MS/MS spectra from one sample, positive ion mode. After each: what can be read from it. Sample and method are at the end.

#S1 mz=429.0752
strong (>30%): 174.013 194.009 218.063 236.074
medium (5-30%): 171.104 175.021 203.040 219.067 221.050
Best ion formula, uncertain: C21H21N2O2S3+. (p = 0.60). Retention 29.5 min.
Annotated peaks: 175.021 C10H7OS+; 194.009 C9H8NS2+; 218.063 C12H12NOS+
Structure candidates for C21H20N2O2S3 [M+H]+, most likely first: CC(Sc1nc2ccccc2s1)S(=O)(=O)c1cccc2c(N(C)C)cccc12 (in silico) (0.14); none of these (0.86)

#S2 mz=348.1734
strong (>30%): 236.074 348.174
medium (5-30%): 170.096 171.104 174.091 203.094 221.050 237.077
Ion C18H26N3O2S+, likely [M+H]+ of C18H25N3O2S; structure open. Class: Naphthalenes. (p = 0.89). Retention 24.9 min.
Annotated peaks: 170.096 C12H12N+; 348.174 precursor

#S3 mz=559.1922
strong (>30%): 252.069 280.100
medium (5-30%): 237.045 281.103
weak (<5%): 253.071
Best ion formula, uncertain: C28H35N2O6S2+. (p = 0.78). Retention 23.3 min.

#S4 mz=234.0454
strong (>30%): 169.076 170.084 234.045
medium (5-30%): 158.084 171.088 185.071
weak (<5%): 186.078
Ranked ion formulas (unconfirmed): C7H13N3O2PS+ (score 0.29, explains 94%). Retention 25.5 min.

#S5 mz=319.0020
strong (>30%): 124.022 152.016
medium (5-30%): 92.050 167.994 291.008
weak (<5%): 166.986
Best ion formula, uncertain: C14H11N2OS3+. (p = 0.55). Retention 22.4 min.
Annotated peaks: 92.050 C6H6N+; 124.022 C6H6NS+; 152.016 C7H6NOS+; 167.994 C7H6NS2+; 291.008 C13H11N2S3+ (CO lost)

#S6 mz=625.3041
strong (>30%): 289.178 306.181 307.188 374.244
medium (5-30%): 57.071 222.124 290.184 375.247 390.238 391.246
Best ion formula, uncertain: C33H45N4O6S+. (p = 0.76). Retention 29.7 min.
Annotated peaks: 57.071 C4H9+; 222.124 C11H16N3O2+; 306.181 C16H24N3O3+; 374.244 C21H32N3O3+; 390.238 C21H32N3O4+

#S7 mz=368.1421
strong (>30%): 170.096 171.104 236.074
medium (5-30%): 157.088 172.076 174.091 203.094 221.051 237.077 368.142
[M+H]+ of C20H21N3O2S; a weak lead is Cc1ccccc1C=NNS(=O)(=O)c1cccc2c(N(C)C)cccc12 or something close to it. (p = 0.50). Retention 24.7 min.
Annotated peaks: 170.096 C12H12N+; 172.076 C11H10NO+; 368.142 precursor

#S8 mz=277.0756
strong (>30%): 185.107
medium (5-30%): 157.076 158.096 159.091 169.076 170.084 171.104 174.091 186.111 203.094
Reads as calcium adduct ion (CaC14H13N4+). (p = 0.53). Retention 28.9 min.

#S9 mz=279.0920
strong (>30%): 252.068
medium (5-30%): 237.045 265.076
Precursor loses C3H6 to 237.045. Ranked ion formulas (unconfirmed): C11H19O6S+ (score 0.12, explains 100%). Retention 22.8 min.

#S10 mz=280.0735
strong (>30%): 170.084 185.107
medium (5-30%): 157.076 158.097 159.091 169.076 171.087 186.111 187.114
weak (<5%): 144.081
Ranked ion formulas (unconfirmed): C12H14N3O3S+ (score 0.25, explains 71%). Retention 25.7 min.

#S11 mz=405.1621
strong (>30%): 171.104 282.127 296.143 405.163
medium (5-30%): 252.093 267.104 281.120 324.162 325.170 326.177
Best ion formula, uncertain: C24H25N2O2S+. (p = 0.62). Retention 29.3 min.
Annotated peaks: 282.127 C21H16N+; 296.143 C22H18N+; 325.170 C23H21N2+ (CH4O2S lost); 405.163 precursor
Structure candidates for C24H24N2O2S [M+H]+, most likely first: CN(C)c1cccc2c(S(=O)(=O)c3cccc4c(N(C)C)cccc34)cccc12 (0.31); none of these (0.69)

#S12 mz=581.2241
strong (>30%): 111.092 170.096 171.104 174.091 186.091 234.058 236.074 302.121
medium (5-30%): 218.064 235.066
Best ion formula, uncertain: C30H37N4O4S2+. (p = 0.61). Retention 28.7 min.
Annotated peaks: 111.092 C6H11N2+; 170.096 C12H12N+; 186.091 C12H12NO+; 218.064 C12H12NOS+; 235.066 C10H11N4OS+

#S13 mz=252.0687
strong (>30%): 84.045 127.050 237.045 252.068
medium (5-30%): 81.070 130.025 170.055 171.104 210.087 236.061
Ion C12H14NO3S+, likely [M+H]+ of C12H13NO3S; structure open. Retention 22.4 min.

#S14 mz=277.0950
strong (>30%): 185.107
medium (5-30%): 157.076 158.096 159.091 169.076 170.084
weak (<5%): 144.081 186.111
Ranked ion formulas (unconfirmed): C17H13N2O2+ (score 0.19, explains 91%). Retention 26.1 min.

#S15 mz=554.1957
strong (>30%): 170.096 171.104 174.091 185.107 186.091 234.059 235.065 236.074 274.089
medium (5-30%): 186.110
Ion C28H33N4O4S2+, likely [M+H]+ of C28H32N4O4S2; structure open. What was isolated is the M+1 isotope of that ion. (p = 0.80). Retention 26.0 min.

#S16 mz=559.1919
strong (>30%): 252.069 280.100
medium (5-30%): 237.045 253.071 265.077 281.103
Best ion formula, uncertain: C28H35N2O6S2+. Class: Naphthalenes. (p = 0.78). Retention 22.8 min.

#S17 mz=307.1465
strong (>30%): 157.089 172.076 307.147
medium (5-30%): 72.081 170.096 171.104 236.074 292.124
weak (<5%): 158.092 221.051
[M+H]+ of C16H22N2O2S; a weak lead is 5-(dimethylamino)-N,N-diethylnaphthalene-1-sulfonamide, CCN(CC)S(=O)(=O)c1cccc2c(N(C)C)cccc12 or something close to it. (p = 0.52). Retention 23.3 min.
Annotated peaks: 72.081 C4H10N+; 170.096 C12H12N+; 172.076 C11H10NO+; 307.147 precursor
Structure candidates for C16H22N2O2S [M+H]+, most likely first: 5-(dimethylamino)-N,N-diethylnaphthalene-1-sulfonamide, CCN(CC)S(=O)(=O)c1cccc2c(N(C)C)cccc12 (0.38); none of these (0.62)

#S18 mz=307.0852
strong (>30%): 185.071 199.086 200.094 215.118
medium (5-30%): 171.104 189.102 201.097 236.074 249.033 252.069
Ranked ion formulas (unconfirmed): C13H15N4O3S+ (score 0.57, explains 97%); C9H21N2NaO4PS+ (score 0.25, explains 100%). The first would be C13H14N4O3S as [M+H]+. Assuming C13H15N4O3S+: fragment formulas: 252.069 C12H14NO3S+, 249.033 C11H9N2O3S+, 215.118 C13H15N2O+, 199.086 C12H11N2O+, 189.102 C11H13N2O+. Retention 27.7 min.

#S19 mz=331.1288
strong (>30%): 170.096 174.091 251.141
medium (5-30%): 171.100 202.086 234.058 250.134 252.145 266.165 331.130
Ion C17H20N3O2S+, likely [M+H]+ of C17H19N3O2S; structure open. What was isolated is the M+1 isotope of that ion. (p = 0.90). Retention 23.6 min.

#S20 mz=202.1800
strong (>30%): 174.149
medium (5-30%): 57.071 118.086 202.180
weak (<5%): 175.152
[M+H]+ of C11H23NO2; a weak lead is ethyl N,N-dibutylcarbamate, CCCCN(CCCC)C(=O)OCC or something close to it. (p = 0.52). Retention 26.6 min.
Annotated peaks: 57.071 C4H9+; 118.086 C5H12NO2+ (C6H12 lost); 174.149 C9H20NO2+ (C2H4 lost); 202.180 precursor
Structure candidates for C11H23NO2 [M+H]+, most likely first: ethyl N,N-dibutylcarbamate, CCCCN(CCCC)C(=O)OCC (0.33); none of these (0.67)

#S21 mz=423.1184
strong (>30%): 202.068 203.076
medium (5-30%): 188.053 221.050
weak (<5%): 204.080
Best ion formula, uncertain: C23H23N2O2S2+. (p = 0.69). Retention 30.1 min.
Annotated peaks: 188.053 C11H10NS+; 202.068 C12H12NS+

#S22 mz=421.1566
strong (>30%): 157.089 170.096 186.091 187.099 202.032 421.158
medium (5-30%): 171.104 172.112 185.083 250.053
Ion C24H25N2O3S+, likely [M+H]+ of C24H24N2O3S; structure open. (p = 0.88). Retention 23.9 min.
Annotated peaks: 170.096 C12H12N+; 172.112 C12H14N+; 186.091 C12H12NO+; 202.032 C11H8NOS+; 421.158 precursor

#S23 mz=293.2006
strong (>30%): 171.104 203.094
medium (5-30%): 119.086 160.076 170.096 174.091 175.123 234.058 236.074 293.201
Ion C20H25N2+, likely [M+H]+ of C20H24N2; structure open. (p = 0.87). Retention 22.3 min.
Annotated peaks: 119.086 C9H11+; 170.096 C12H12N+; 175.123 C11H15N2+; 293.201 precursor

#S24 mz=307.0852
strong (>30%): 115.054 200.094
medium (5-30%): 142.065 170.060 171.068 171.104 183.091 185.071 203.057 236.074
Reads as calcium adduct ion (CaC12H17N3O4+). (p = 0.57). Retention 22.3 min.

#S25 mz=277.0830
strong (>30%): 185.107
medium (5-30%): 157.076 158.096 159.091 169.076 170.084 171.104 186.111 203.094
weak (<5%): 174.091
Ranked ion formulas (unconfirmed): C13H13N2O5+ (score 0.19, explains 86%). Retention 28.9 min.

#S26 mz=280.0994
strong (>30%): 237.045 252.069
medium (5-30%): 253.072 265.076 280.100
Tentatively ethyl 5-(dimethylamino)naphthalene-1-sulfonate, CCOS(=O)(=O)c1cccc2c(N(C)C)cccc12 (C14H17NO3S, [M+H]+). (p = 0.67). Retention 24.0 min.
Annotated peaks: 252.069 C12H14NO3S+ (C2H4 lost); 280.100 precursor
Structure candidates for C14H17NO3S [M+H]+, most likely first: ethyl 5-(dimethylamino)naphthalene-1-sulfonate, CCOS(=O)(=O)c1cccc2c(N(C)C)cccc12 (0.67); none of these (0.33)

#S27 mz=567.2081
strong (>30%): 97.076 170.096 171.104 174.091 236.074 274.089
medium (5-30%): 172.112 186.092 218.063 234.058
Ion C29H35N4O4S2+, likely [M+H]+ of C29H34N4O4S2; structure open. (p = 0.86). Retention 26.6 min.
Annotated peaks: 97.076 C5H9N2+; 170.096 C12H12N+; 172.112 C12H14N+; 186.092 C12H12NO+; 218.063 C12H12NOS+

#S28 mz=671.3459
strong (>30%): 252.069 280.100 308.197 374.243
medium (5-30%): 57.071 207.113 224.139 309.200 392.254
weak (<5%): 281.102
Fragments with one fitting formula: 57.071 C4H9+. Ranked ion formulas (unconfirmed): C41H48N2NaO5+ (score 0.26, explains 100%). Retention 23.0 min.

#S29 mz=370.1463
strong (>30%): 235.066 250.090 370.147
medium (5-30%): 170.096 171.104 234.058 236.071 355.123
Best ion formula, uncertain: C21H24NO3S+. (p = 0.55). Retention 21.7 min.
Annotated peaks: 170.096 C12H12N+; 370.147 precursor

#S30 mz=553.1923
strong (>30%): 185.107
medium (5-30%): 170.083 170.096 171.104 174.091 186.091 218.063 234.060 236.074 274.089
Ion C28H33N4O4S2+, likely [M+H]+ of C28H32N4O4S2; structure open. (p = 0.83). Retention 25.9 min.
Annotated peaks: 170.083 C8H12NO3+; 170.096 C12H12N+; 185.107 C12H13N2+; 186.091 C12H12NO+; 218.063 C12H12NOS+; 234.060 C12H12NO2S+

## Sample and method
Source given for the study: environmental samples
Sample: method: carbonyl derivatization
Study: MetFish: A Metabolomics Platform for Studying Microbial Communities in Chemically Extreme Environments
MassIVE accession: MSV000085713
